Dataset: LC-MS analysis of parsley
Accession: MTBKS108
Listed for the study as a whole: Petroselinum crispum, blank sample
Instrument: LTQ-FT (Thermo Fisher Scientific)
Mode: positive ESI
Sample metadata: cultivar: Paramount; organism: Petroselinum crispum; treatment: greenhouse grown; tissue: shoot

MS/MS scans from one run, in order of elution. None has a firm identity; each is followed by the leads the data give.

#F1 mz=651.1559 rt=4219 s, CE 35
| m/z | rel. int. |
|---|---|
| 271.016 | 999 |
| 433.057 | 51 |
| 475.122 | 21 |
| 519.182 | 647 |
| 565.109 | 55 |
Ranked ion formulas (unconfirmed): C21H37N2O17P2+, score 0.32. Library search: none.

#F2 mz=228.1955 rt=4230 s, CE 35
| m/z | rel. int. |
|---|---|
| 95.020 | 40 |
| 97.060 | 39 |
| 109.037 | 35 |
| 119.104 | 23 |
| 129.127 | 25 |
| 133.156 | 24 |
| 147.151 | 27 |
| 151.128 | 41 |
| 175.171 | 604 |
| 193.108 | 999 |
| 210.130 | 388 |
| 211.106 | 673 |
Ion formula probably C13H26NO2+. Much of the strong signal is not assigned to this ion.

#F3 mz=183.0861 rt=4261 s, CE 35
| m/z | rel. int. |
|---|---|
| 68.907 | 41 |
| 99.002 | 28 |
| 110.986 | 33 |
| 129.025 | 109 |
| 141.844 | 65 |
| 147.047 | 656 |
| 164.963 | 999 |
Ion formula probably C6H15O6+. A better scan would help confirm this. Much of the strong signal is not assigned to this ion.

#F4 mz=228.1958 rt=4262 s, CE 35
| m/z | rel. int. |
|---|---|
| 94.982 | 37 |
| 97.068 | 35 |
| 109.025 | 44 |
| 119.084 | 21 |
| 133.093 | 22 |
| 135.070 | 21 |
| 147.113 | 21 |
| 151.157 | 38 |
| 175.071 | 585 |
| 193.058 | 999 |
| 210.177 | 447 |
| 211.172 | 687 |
Ion formula probably C13H26NO2+. Much of the strong signal is not assigned to this ion.

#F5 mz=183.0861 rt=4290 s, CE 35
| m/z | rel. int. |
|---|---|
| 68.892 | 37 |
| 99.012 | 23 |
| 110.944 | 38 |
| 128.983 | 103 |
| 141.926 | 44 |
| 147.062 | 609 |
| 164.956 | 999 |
Ion formula probably C6H15O6+. A better scan would help confirm this. Much of the strong signal is not assigned to this ion.

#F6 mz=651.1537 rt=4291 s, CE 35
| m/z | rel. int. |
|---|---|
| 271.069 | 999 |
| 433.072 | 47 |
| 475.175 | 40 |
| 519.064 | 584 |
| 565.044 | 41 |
Ranked ion formulas (unconfirmed): C23H32N4O16P+, score 0.11. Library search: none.

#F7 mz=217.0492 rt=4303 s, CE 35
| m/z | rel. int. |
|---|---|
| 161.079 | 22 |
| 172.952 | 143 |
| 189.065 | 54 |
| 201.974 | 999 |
Ion formula C12H9O4+; adduct and structure open. A better scan would help confirm this. Much of the strong signal is not assigned to this ion.

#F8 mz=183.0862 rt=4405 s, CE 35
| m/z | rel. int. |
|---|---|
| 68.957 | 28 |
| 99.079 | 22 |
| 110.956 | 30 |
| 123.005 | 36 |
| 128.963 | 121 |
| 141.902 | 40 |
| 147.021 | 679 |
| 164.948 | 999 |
Ion formula probably C6H15O6+. Much of the strong signal is not assigned to this ion.

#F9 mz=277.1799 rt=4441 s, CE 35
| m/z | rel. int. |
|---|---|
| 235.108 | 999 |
Ion formula probably C17H25O3+. A better scan would help confirm this. Much of the strong signal is not assigned to this ion.

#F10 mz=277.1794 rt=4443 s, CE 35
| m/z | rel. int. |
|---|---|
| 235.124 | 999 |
Ion formula probably C17H25O3+. A better scan would help confirm this. Much of the strong signal is not assigned to this ion.

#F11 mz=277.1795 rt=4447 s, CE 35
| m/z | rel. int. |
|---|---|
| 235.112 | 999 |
Ion formula probably C17H25O3+. A better scan would help confirm this. Much of the strong signal is not assigned to this ion.

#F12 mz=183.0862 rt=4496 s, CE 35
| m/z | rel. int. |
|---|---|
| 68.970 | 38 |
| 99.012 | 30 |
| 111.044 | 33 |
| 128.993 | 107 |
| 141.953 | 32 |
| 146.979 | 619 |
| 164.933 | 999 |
Ion formula probably C6H15O6+. Much of the strong signal is not assigned to this ion.

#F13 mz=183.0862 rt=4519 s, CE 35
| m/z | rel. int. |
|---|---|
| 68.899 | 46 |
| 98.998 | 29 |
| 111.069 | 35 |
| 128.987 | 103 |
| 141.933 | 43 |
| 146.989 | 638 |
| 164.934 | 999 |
Ion formula probably C6H15O6+. A better scan would help confirm this. Much of the strong signal is not assigned to this ion.

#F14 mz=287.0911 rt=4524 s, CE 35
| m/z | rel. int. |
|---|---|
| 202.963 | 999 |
Ion formula probably C16H15O5+. A better scan would help confirm this. Much of the strong signal is not assigned to this ion.

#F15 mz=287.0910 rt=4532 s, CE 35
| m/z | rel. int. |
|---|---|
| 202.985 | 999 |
Ion formula probably C16H15O5+. A better scan would help confirm this. Much of the strong signal is not assigned to this ion.

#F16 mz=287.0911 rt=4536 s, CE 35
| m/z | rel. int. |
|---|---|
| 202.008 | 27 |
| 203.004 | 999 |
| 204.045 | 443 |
Ion formula probably C16H15O5+. A better scan would help confirm this. Much of the strong signal is not assigned to this ion.
